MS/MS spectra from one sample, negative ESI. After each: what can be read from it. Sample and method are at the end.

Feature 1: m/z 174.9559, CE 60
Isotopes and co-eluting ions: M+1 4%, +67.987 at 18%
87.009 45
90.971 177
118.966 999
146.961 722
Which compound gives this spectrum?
Likely calcium adduct ion: CaC3H3O6-. Confidence 0.89. It comes off at 6.2 min.

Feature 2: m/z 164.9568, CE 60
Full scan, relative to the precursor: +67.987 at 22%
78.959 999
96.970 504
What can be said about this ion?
CH3NaO6P-; most likely CH5O6P as [M+Na-2H]-. No structure assigned. Another ion of the same compound would help confirm this. Confidence 0.70. It comes off at 6.1 min.

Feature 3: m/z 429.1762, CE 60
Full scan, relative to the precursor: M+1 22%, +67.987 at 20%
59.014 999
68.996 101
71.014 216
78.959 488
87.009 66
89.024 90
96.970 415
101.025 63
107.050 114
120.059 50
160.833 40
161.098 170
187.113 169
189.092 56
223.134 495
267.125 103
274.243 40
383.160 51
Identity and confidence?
C20H29O10-; most likely C20H30O10 as [M-H]-. No structure assigned. Confidence 0.85. It comes off at 6.1 min.

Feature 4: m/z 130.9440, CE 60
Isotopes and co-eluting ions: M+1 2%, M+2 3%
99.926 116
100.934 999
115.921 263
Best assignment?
Likely inorganic or metal-containing ion. Confidence 0.80. It comes off at 6.3 min.

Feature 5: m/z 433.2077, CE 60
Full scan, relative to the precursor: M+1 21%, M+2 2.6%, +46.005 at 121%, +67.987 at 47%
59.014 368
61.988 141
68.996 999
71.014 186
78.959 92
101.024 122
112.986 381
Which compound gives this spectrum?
The ion is C20H33O10-. This scan alone may not settle the call. Much of the strong signal is not assigned to this ion. It comes off at 6.3 min.

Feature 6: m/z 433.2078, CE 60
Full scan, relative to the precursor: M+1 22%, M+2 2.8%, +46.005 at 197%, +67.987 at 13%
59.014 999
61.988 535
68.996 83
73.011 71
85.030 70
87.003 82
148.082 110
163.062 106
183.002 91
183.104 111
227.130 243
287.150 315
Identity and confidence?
Tentative composition C20H33O10-. Confidence 0.83. It comes off at 6.2 min.

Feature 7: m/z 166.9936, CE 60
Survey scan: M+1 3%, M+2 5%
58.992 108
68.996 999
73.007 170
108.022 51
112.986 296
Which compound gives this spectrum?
[M-H]- of C3H2F6O, probably Hexafluoro-2-propanol, OC(C(F)(F)F)C(F)(F)F. Confidence 0.72. It comes off at 6.3 min.
Chance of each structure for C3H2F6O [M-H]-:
- Hexafluoro-2-propanol, OC(C(F)(F)F)C(F)(F)F 0.72
- none of these 0.28

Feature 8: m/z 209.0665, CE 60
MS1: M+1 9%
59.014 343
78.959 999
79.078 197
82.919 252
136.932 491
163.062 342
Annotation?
The ion is C7H13O7-. Much of the strong signal is not assigned to this ion. It comes off at 6.2 min.

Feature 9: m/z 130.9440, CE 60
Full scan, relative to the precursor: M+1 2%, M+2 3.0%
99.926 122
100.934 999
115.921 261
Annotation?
Likely inorganic or metal-containing ion. Confidence 0.80. It comes off at 6.2 min.

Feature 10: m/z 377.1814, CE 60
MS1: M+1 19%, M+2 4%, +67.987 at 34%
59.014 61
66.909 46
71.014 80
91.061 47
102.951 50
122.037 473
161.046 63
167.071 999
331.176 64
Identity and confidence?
Tentative composition C17H29O9-. Confidence 0.53. It comes off at 6.4 min.

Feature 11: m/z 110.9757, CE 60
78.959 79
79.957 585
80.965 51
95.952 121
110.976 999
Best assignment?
Likely magnesium adduct ion: MgC3H3OS-. Confidence 0.68. It comes off at 6.3 min.

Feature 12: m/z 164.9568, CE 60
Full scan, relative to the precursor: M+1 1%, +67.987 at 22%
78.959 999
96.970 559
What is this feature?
Tentatively dihydroxymethyl dihydrogen phosphate, O=P(O)(O)OC(O)O (CH5O6P, [M+Na-2H]-). Another ion of the same compound would help confirm this. Confidence 0.59. It comes off at 6.3 min.

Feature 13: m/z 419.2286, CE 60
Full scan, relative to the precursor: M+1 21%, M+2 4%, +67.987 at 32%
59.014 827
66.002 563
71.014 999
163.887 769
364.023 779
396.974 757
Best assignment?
Tentative composition C20H35O9-. Much of the strong signal is not assigned to this ion. It comes off at 6.2 min.

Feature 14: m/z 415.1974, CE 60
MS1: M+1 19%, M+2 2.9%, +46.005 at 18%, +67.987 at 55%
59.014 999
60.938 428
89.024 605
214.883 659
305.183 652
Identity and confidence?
Tentative composition C20H31O9-. This scan alone may not settle the call. It comes off at 6.1 min.

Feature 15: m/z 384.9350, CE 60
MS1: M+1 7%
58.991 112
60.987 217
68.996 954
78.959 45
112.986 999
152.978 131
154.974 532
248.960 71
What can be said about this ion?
Likely inorganic or metal-containing ion. Confidence 0.80. It comes off at 6.4 min.

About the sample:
Acquired on: Thermo Q Exactive Orbitrap
This injection: run type: pooled QC; method: negative mode; material: Plant; chromatography: Reversed phase; ACQUITY UPLC BEH C18 (100 x 2.1mm,1.7um)
Dataset: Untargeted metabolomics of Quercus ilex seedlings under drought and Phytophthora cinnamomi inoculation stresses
